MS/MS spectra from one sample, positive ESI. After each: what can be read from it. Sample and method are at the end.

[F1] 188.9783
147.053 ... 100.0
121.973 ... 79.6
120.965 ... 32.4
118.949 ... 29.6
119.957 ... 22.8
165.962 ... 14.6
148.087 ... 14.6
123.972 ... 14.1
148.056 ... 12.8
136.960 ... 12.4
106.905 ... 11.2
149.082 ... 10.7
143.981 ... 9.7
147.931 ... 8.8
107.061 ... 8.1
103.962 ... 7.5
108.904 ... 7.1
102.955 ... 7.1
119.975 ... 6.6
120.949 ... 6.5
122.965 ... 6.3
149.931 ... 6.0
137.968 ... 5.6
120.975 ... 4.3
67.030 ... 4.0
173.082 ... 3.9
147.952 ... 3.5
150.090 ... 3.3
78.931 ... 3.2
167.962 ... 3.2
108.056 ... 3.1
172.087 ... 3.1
Reads as inorganic or metal-containing ion. (p = 0.80). Retention 8.2 min.

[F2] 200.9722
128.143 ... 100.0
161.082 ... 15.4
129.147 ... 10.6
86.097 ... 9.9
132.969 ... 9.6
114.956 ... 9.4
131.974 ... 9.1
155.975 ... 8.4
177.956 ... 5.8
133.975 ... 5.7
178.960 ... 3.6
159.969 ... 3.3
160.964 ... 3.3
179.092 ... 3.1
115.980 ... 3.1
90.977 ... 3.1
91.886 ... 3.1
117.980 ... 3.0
Reads as inorganic or metal-containing ion. A better scan would help confirm this. (p = 0.78). Retention 8.2 min.

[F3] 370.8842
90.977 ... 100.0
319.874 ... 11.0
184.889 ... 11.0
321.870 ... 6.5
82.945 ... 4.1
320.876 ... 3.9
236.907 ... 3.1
Reads as inorganic or metal-containing ion. (p = 0.80). Retention 8.3 min.

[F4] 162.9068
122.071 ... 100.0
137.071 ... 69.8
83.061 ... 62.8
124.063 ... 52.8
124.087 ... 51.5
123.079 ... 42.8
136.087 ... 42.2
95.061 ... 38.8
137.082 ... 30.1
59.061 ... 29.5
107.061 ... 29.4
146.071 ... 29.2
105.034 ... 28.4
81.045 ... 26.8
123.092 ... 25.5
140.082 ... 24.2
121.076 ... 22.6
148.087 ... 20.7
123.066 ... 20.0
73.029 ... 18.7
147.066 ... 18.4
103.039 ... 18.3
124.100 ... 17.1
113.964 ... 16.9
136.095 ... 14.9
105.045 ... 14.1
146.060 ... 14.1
Reads as inorganic or metal-containing ion. A better scan would help confirm this. (p = 0.78). Retention 8.3 min.

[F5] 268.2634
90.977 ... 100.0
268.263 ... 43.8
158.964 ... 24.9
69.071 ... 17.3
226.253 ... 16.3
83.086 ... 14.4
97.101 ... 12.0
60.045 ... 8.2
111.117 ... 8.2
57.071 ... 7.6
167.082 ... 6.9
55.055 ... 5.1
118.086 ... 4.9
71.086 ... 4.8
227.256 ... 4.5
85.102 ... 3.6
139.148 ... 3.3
Ion formula probably C17H34NO+. Some main peaks are unassigned, so the spectrum may be mixed. Retention 8.3 min.

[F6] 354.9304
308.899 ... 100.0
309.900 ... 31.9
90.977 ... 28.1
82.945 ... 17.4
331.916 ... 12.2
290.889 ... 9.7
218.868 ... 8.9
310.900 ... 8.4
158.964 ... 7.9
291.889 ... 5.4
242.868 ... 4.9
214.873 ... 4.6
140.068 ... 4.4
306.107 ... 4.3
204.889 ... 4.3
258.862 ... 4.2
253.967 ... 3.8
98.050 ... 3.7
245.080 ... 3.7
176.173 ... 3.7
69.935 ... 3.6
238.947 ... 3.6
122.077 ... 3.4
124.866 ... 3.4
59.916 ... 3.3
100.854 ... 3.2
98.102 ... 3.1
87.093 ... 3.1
Reads as inorganic or metal-containing ion. (p = 0.80). Retention 8.3 min.

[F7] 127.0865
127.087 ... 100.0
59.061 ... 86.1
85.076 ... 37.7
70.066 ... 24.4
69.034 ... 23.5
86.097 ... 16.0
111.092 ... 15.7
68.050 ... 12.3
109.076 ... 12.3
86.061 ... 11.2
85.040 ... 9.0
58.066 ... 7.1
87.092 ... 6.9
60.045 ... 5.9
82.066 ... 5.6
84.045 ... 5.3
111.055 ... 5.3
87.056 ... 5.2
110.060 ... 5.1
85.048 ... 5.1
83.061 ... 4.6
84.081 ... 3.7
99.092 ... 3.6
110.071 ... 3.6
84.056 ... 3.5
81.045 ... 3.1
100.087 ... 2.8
Ion C6H11N2O+, likely [M+H]+ of C6H10N2O; structure open. (p = 0.85). Retention 8.3 min.
Assigned peaks: 58.066 C3H8N+ (C3H3NO lost); 59.061 C2H7N2+ (C4H4O lost); 60.045 C2H6NO+ (C4H5N lost); 68.050 C4H6N+ (C2H5NO lost); 69.034 C4H5O+ (C2H6N2 lost); 70.066 C4H8N+ (C2H3NO lost); 82.066 C5H8N+ (CH3NO lost); 83.061 C4H7N2+ (C2H4O lost); 84.045 C4H6NO+ (C2H5N lost); 84.081 C5H10N+ (HNCO lost); 85.040 C3H5N2O+ (C3H6 lost); 85.076 C4H9N2+ (C2H2O lost); 86.061 C4H8NO+ (C2H3N lost); 87.056 C3H7N2O+ (C3H4 lost); 99.092 C5H11N2+ (CO lost); 109.076 C6H9N2+ (H2O lost); 110.060 C6H8NO+ (NH3 lost); 111.055 C5H7N2O+ (CH4 lost); 127.087 precursor

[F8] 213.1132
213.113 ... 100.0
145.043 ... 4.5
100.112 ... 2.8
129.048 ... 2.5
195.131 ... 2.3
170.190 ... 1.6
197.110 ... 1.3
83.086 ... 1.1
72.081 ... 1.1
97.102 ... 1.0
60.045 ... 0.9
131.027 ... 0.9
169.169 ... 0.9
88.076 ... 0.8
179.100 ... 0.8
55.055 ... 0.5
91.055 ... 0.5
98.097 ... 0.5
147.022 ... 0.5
Ion formula probably C12H13N4+. Another ion of the same compound would help confirm this. Retention 8.3 min.

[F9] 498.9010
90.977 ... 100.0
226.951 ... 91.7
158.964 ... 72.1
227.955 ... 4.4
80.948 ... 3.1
Probably not a sample metabolite as such: salt cluster ion, C7H3O10F6Na6+. (p = 0.96). Retention 8.3 min.

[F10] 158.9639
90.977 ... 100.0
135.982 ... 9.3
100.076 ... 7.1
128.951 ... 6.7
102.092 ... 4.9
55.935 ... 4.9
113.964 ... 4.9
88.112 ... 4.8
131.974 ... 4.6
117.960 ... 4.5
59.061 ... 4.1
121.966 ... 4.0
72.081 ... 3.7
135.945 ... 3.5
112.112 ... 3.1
Reads as inorganic or metal-containing ion. (p = 0.80). Retention 8.3 min.

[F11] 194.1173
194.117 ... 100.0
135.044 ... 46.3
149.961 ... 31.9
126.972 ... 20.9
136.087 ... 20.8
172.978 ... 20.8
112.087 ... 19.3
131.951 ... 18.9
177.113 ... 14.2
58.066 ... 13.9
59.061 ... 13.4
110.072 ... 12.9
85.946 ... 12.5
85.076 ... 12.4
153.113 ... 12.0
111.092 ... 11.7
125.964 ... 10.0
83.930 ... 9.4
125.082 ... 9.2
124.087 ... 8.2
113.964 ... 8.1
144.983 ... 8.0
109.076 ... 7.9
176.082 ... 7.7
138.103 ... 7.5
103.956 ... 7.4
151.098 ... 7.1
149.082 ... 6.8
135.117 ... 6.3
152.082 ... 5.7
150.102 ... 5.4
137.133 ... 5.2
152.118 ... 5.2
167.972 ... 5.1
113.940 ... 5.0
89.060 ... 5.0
Ion C11H16NO2+, likely [M+H]+ of C11H15NO2; structure open. Retention 8.3 min.

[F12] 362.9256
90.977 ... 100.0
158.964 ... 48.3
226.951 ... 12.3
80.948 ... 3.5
Probably not a sample metabolite as such: salt cluster ion, C5H5O10Na6+. (p = 0.94). Retention 8.3 min.

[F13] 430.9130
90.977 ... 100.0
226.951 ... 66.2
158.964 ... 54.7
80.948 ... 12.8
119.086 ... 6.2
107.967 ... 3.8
Probably not a sample metabolite as such: salt cluster ion, C6H6O12Na7+. (p = 0.84). Retention 8.3 min.

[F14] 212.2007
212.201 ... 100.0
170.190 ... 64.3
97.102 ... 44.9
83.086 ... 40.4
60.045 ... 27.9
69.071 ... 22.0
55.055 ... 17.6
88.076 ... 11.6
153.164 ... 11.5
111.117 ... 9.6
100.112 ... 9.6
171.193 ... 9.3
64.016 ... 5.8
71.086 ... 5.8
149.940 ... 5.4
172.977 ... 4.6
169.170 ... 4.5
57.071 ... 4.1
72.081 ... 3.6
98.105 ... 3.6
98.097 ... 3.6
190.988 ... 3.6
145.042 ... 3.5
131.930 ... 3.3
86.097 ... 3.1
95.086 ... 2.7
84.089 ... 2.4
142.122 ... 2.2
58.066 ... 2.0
Ion C13H26NO+, likely [M+H]+ of C13H25NO; structure open. (p = 0.85). Retention 8.3 min.
Assigned peaks: 55.055 C4H7+; 57.071 C4H9+; 60.045 C2H6NO+; 69.071 C5H9+; 71.086 C5H11+; 72.081 C4H10N+; 83.086 C6H11+; 86.097 C5H12N+; 88.076 C4H10NO+; 95.086 C7H11+; 97.102 C7H13+; 98.097 C6H12N+; 100.112 C6H14N+; 111.117 C8H15+; 153.164 C11H21+ (C2H5NO lost); 170.190 C11H24N+ (C2H2O lost); 212.201 precursor

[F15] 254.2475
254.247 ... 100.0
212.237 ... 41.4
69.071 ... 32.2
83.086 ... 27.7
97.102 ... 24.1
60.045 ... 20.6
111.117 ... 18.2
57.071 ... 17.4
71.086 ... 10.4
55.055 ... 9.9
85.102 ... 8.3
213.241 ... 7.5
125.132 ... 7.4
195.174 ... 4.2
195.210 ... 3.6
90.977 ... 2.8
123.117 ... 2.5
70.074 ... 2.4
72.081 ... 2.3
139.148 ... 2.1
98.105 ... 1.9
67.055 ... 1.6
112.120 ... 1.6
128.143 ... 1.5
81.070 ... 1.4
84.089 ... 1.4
Ion C16H32NO+, likely [M+H]+ of C16H31NO; structure open. (p = 0.82). Retention 8.3 min.
Assigned peaks: 55.055 C4H7+; 57.071 C4H9+; 60.045 C2H6NO+; 69.071 C5H9+; 71.086 C5H11+; 72.081 C4H10N+; 83.086 C6H11+; 85.102 C6H13+; 97.102 C7H13+; 111.117 C8H15+; 123.117 C9H15+; 125.132 C9H17+; 139.148 C10H19+; 195.174 C13H23O+ (C3H9N lost); 195.210 C14H27+ (C2H5NO lost); 212.237 C14H30N+ (C2H2O lost); 254.247 precursor

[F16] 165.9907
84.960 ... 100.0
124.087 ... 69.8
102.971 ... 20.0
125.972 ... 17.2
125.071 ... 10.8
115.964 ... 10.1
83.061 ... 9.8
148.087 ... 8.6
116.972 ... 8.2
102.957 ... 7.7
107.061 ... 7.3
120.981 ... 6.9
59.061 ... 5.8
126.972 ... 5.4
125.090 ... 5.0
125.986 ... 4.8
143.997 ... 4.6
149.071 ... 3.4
Reads as inorganic or metal-containing ion. A better scan would help confirm this. (p = 0.78). Retention 8.3 min.

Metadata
Sample origin: Homo sapiens
Acquired on: Q Exactive
Material: blood plasma
Study: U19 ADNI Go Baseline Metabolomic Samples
Keywords: plasma
